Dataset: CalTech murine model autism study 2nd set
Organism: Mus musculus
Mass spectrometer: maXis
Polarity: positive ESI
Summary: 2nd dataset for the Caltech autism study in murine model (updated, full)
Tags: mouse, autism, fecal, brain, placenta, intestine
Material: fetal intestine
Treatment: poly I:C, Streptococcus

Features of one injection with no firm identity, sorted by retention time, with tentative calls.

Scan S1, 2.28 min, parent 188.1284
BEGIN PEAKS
- 80.0615	31
- 100.1120	32
- 107.0827	52
- 125.0951	116 = C8H13O+ loss of CH5NO2
- 135.0807	83 = C9H11O+ loss of 2 H2O + NH3
- 142.1198	56
- 146.9956	44
- 153.0925	51
- 165.0085	43
- 170.1170	999 = C9H16NO2+ loss of H2O
- 171.1047	38
- 171.1212	50
- 179.0586	32
- 188.1292	168 = C9H18NO3+ precursor
END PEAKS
Ion C9H18NO3+, likely [M+H]+ of C9H17NO3; structure open. A better scan would help confirm this. (p = 0.75)

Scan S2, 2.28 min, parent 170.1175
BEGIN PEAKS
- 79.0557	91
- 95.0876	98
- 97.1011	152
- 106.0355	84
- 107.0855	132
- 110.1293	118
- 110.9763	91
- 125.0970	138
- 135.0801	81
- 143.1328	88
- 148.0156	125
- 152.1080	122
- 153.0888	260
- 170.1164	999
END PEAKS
Best ion formula, uncertain: C9H16NO2+.

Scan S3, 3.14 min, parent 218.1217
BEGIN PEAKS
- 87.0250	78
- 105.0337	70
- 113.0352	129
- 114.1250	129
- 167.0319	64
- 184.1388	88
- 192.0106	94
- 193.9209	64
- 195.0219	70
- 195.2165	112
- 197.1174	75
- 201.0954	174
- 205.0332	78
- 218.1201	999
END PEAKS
Losses from the precursor: NH3 to 201.0954. No formula scored well. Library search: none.

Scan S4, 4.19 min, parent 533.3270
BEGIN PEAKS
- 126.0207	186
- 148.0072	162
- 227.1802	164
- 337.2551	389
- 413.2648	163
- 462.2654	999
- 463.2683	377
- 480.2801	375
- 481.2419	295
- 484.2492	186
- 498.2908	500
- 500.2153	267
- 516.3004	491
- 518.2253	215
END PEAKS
Composition C26H49N2O7S+; not identified further. A better scan would help confirm this.

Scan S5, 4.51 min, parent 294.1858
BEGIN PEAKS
- 117.0688	143
- 118.0748	51
- 135.1162	44 = C10H15+
- 138.9105	55
- 139.1109	40 = C9H15O+
- 155.0878	126
- 202.0864	57
- 203.0865	43
- 218.1109	203
- 233.1328	524 = C18H17+ loss of C2H7NO
- 234.1391	221
- 237.2293	40
- 267.0472	44
- 294.1854	999 = C20H24NO+ precursor
END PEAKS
Best ion formula, uncertain: C20H24NO+. Likely class: Dibenzocycloheptenes. (p = 0.84)

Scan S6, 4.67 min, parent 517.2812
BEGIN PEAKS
- 95.0884	70
- 133.1000	53
- 159.1134	52
- 187.1555	57
- 199.1464	66
- 240.9940	49
- 337.2553	57 = C21H37OS+
- 338.2537	53
- 346.1946	49
- 369.1734	61 = C19H29O5S+
- 463.2517	999 = C26H39O5S+ loss of 3 H2O
- 464.2519	177
- 481.2602	708 = C26H41O6S+ loss of 2 H2O
- 482.2657	204
END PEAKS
Best ion formula, uncertain: C26H45O8S+. A better scan would help confirm this. (p = 0.83).
Ranked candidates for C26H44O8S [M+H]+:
- CC(CCC(=O)OCCS(=O)(=O)O)C1CCC2C3C(O)CC4CC(O)CCC4(C)C3CC(O)C12C (16%)
- not listed (84%)

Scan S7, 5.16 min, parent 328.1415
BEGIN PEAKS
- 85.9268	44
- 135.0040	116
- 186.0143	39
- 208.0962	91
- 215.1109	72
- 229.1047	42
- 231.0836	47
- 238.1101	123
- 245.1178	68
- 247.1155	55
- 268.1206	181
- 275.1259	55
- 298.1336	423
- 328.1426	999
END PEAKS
Losses from the precursor: C2H4O2 to 268.1206. No formula scored well. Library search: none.

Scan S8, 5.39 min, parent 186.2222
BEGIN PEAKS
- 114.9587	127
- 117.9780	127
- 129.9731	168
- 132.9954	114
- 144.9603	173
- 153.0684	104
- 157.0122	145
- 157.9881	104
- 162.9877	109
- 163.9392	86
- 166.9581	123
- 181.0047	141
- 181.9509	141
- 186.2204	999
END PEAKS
Best ion formula, uncertain: C12H28N+. A better scan would help confirm this. Much of the strong signal is not assigned to this ion.

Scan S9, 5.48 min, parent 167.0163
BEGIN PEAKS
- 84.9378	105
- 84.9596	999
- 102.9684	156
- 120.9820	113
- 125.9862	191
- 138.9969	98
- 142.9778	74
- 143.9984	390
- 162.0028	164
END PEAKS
Likely manganese adduct ion: MnC6H10NO+. (p = 0.63)

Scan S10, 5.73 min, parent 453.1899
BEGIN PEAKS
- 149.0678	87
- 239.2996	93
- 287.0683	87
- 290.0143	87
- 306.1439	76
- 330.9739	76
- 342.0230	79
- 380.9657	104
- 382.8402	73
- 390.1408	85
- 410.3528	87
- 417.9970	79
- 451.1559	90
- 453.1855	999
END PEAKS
Best ion formula, uncertain: C24H30NaO7+. Another ion of the same compound would help confirm this.

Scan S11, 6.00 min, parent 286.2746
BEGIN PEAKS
- 86.0596	29
- 100.0756	35 = C5H10NO+
- 268.2644	876 = C17H34NO+ loss of H2O
- 269.2654	176
- 286.2746	999 = C17H36NO2+ precursor
END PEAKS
Ion C17H36NO2+, likely [M+H]+ of C17H35NO2; structure open. A better scan would help confirm this. (p = 0.78).
Ranked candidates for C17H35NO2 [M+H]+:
- 3-dehydro-15-methylhexadecasphinganine, CC(C)CCCCCCCCCCCC(=O)C(N)CO (9%)
- not listed (91%)

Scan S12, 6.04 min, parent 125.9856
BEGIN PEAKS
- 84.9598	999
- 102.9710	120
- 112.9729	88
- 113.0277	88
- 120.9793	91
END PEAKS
Likely calcium adduct ion: CaC3H4NO2+. (p = 0.89)

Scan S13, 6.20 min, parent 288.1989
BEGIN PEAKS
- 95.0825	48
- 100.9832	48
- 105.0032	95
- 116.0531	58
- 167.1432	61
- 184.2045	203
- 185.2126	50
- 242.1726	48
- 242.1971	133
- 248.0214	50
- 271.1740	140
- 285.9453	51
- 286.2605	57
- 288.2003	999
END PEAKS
Best ion formula, uncertain: C15H30NO2S+.

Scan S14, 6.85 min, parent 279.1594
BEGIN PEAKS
- 136.9323	77
- 149.0241	999 = C8H5O3+
- 167.0347	397 = C8H7O4+
- 179.1043	84
- 184.0816	70
- 184.9434	67
- 210.9777	111
- 216.8893	91
- 222.1090	79
- 226.0701	67
- 232.1821	65
- 236.1172	72
- 240.0788	82
- 251.0009	70
END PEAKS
Ion C16H23O4+, likely [M+H]+ of C16H22O4; structure open. Likely class: Benzene and substituted derivatives. (p = 0.90).
Ranked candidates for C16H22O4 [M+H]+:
- Diisobutyl phthalate, CC(C)COC(=O)c1ccccc1C(=O)OCC(C)C (10%)
- Octyl hydrogen phthalate, CCCCCCCCOC(=O)c1ccccc1C(=O)O (6%)
- Dibutyl terephthalate, CCCCOC(=O)c1ccc(C(=O)OCCCC)cc1 (5%)
- Dibutyl phthalate, CCCCOC(=O)c1ccccc1C(=O)OCCCC (4%)
- not listed (75%)

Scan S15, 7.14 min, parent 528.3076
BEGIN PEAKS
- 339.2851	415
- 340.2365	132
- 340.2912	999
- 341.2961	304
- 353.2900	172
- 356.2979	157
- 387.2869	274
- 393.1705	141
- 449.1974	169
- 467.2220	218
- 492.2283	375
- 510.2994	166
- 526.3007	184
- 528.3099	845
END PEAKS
Best ion formula, uncertain: C27H47NO7P+. A better scan would help confirm this.

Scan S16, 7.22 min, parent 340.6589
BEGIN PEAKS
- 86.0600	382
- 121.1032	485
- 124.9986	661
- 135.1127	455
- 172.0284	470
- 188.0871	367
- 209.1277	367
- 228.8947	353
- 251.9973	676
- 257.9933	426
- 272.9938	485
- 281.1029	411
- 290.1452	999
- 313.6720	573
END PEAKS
Low-mass fragments fit 135.1127 C5H15N2O2+, 86.0600 C4H8NO+. No formula scored well. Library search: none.

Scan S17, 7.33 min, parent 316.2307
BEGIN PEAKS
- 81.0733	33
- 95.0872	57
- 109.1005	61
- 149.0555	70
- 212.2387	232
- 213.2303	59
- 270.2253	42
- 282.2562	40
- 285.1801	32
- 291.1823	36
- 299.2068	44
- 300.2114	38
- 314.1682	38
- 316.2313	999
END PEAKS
Losses from the precursor: CH2O2 to 270.2253. Low-mass fragments fit 109.1005 C8H13+. No formula scored well. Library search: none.

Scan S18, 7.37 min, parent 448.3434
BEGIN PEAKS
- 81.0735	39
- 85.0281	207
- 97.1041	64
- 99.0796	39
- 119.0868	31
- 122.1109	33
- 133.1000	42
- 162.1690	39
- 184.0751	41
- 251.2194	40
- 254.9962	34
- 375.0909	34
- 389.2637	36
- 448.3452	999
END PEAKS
Low-mass fragments fit 85.0281 C4H5O2+. No formula scored well. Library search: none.

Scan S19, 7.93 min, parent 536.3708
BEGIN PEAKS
- 104.1068	231 = C5H14NO+
- 140.0730	96
- 141.0748	63
- 184.0754	712 = C12H10NO+
- 185.0804	90
- 341.3069	95 = C24H39N+•
- 364.2575	72
- 443.0760	59
- 463.7384	59
- 493.7209	83
- 513.2697	59
- 519.3591	66
- 534.2753	67
- 536.3704	999 = C27H55NO7P+ precursor
END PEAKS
Likely the lipid LPC 19:1 (C27H54NO7P, [M+H]+). (p = 0.74)

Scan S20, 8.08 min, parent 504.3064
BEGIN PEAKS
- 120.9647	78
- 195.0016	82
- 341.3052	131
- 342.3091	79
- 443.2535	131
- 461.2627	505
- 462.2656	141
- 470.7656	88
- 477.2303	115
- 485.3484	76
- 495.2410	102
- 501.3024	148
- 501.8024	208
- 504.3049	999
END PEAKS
Tentatively the lipid LPE 18:0 (C23H48NO7P, [M+Na]+).

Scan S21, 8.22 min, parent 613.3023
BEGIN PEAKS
- 299.1406	105 = C20H17N3+•
- 327.1709	999 = C19H23N2O3+
- 328.1734	161
- 613.3086	38 = C35H41N4O6+ precursor
END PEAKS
Best ion formula, uncertain: C35H41N4O6+. Likely class: Tetrapyrroles and derivatives. (p = 0.83)

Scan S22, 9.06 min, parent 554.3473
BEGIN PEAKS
- 88.0408	196
- 155.0111	80 = C3H8O5P+
- 184.0527	80
- 184.0761	124 = C12H10NO+
- 260.0524	126 = C6H15NO8P+
- 339.2285	78 = C16H36O5P+
- 369.3360	999 = C23H45O3+
- 370.3419	130
- 382.3291	78
- 449.3092	150
- 480.2208	76
- 522.0179	76
- 536.3231	206
- 554.3446	431 = C26H53NO9P+ precursor
END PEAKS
Tentatively the lipid LPS 20:0 (C26H52NO9P, [M+H]+). (p = 0.56)

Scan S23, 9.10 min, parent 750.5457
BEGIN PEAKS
- 135.0840	81
- 184.0740	999 = C5H15NO4P+
- 361.2728	287 = C23H37O3+
- 362.2688	89 = C22H36NO3+
- 364.2398	62
- 387.2902	132 = C25H39O3+
- 390.2705	89
- 446.3058	76
- 609.5201	90
- 610.5324	115 = C37H73NO3P+
- 636.0905	65
- 746.6022	85
- 747.5823	252
- 750.5450	472 = C43H77NO7P+ precursor
END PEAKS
Best ion formula, uncertain: C43H77NO7P+. A better scan would help confirm this. (p = 0.88)

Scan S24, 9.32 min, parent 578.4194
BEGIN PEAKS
- 88.0405	32
- 104.1058	189
- 106.0516	45
- 124.9996	39 = C2H6O4P+
- 184.0752	612 = C12H10NO+
- 258.1202	47
- 321.3204	35
- 395.3547	149 = C28H45N+•
- 396.3656	33
- 408.3472	50 = C25H46NO3+
- 556.4361	34
- 560.4011	46
- 562.3586	49
- 578.4170	999 = C30H61NO7P+ precursor
END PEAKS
Tentatively the lipid LPC 22:1 (C30H60NO7P, [M+H]+). A better scan would help confirm this. (p = 0.69)

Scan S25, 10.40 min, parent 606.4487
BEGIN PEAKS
- 98.9842	66 = H4O4P+
- 104.1083	227
- 106.0508	129 = C3H8NO3+
- 124.9992	53 = C2H6O4P+
- 184.0754	639 = C12H10NO+
- 265.2490	47
- 423.3859	186 = C30H49N+•
- 425.3914	62
- 436.3804	66 = C27H50NO3+
- 517.3218	35
- 590.3761	71
- 603.3654	33
- 603.5338	56
- 606.4481	999 = C32H65NO7P+ precursor
END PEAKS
Ion C32H65NO7P+, likely [M+H]+ of C32H64NO7P; structure open. Likely class: Glycerophospholipids. (p = 0.91)

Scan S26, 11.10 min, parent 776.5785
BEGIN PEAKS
- 124.9999	100 = C2H6O4P+
- 184.0740	999 = C5H15NO4P+
- 185.0768	124
- 264.2707	41
- 637.5508	31
- 772.5909	54
- 773.5905	98
- 774.5072	31
- 774.5972	66
- 776.5784	234 = C42H83NO9P+ precursor
END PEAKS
Likely the lipid PC 34:1;O (C42H82NO9P, [M+H]+). (p = 0.83)

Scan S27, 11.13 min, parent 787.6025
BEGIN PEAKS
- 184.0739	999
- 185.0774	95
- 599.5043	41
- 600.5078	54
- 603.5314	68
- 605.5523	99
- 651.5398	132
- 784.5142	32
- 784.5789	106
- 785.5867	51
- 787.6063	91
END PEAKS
Composition C44H85NO8P+; not identified further. Likely class: Glycerophospholipids. What was isolated is the M+1 isotope of that ion. (p = 0.95)

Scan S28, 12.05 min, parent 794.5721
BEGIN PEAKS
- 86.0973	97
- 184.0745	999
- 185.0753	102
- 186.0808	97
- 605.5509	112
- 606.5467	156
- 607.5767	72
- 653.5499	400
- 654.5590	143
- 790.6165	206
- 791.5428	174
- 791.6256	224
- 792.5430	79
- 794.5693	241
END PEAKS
Best ion formula, uncertain: C45H81NO8P+.

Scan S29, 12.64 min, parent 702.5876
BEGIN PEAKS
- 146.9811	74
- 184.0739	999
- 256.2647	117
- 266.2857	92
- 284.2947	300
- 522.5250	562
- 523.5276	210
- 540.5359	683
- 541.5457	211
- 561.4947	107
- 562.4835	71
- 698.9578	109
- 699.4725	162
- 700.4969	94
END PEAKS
Losses from the precursor: C6H10O5 to 540.5359, C6H12O6 to 522.5250. No formula scored well. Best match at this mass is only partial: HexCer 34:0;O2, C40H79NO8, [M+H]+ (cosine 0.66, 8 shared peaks).
